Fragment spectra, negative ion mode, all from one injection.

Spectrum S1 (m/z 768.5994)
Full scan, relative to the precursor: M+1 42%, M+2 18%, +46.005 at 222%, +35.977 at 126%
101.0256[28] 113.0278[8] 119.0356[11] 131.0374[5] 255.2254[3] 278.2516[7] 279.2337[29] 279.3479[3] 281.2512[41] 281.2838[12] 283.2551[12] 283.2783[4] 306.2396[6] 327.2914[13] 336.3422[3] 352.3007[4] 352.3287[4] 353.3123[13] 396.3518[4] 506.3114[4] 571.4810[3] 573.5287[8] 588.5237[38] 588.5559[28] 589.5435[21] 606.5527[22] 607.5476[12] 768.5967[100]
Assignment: Ion formula probably C44H82NO9-. Estimated probability 0.61. Retention 4.6 min. CE 20.
Fragment ions: 768.5967 = C44H82NO9- precursor; 607.5476 = C42H71O2- (loss of C2H11NO7); 589.5435 = C35H73O6- (loss of C9H9NO3); 588.5559 = C35H74NO5- (loss of C9H8O4); 588.5237 = C34H70NO6- (loss of C10H12O3); 352.3007 = C25H38N-; 327.2914 = C20H39O3-; 281.2838 = C19H37O-; 279.2337 = C18H31O2-; 131.0374 = C8H5NO-•; 119.0356 = C4H7O4-

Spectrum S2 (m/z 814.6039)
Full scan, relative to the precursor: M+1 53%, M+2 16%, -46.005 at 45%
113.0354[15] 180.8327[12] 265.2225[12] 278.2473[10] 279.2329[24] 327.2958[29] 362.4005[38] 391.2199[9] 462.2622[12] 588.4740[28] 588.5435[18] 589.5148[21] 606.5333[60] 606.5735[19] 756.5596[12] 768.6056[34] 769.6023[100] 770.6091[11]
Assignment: Ion formula probably C45H84NO11-. A better scan would help confirm this. Estimated probability 0.82. Retention 4.6 min. CE 20.
Fragment ions: 769.6023 = C44H83NO9-•; 756.5596 = C42H78NO10- (loss of C3H6O); 606.5735 = C43H74O-•; 606.5333 = C34H72NO7-; 588.4740 = C37H64O5-•; 279.2329 = C18H31O2-; 278.2473 = C18H32NO-

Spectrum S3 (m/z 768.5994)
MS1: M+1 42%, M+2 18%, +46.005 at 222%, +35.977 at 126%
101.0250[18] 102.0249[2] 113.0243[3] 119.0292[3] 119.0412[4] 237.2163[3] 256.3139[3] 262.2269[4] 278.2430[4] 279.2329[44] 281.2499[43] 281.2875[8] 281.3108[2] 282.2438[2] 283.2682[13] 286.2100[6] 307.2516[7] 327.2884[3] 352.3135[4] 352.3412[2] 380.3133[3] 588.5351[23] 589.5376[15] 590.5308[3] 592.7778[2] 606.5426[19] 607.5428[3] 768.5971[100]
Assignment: Likely the lipid HexCer 38:2;O3 (C44H83NO9, [M-H]-). Estimated probability 0.75. Retention 4.6 min. CE 20.
Fragment ions: 768.5971 = C44H82NO9- precursor; 607.5428 = C42H71O2- (loss of C2H11NO7); 606.5426 = C38H72NO4- (loss of C6H10O5); 590.5308 = C41H68NO- (loss of C3H14O8); 588.5351 = C38H70NO3- (loss of C6H12O6); 327.2884 = C20H39O3-; 307.2516 = C19H33NO2-•; 282.2438 = C17H32NO2-; 281.2499 = C18H33O2-; 279.2329 = C18H31O2-; 113.0243 = C5H5O3-; 101.0250 = C4H5O3-

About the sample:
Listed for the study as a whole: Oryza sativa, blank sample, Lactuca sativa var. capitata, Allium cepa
Acquired on: Waters Xevo G2 Q-Tof
Run details: tissue: spike inflorescence; organism: Zingiber mioga
Data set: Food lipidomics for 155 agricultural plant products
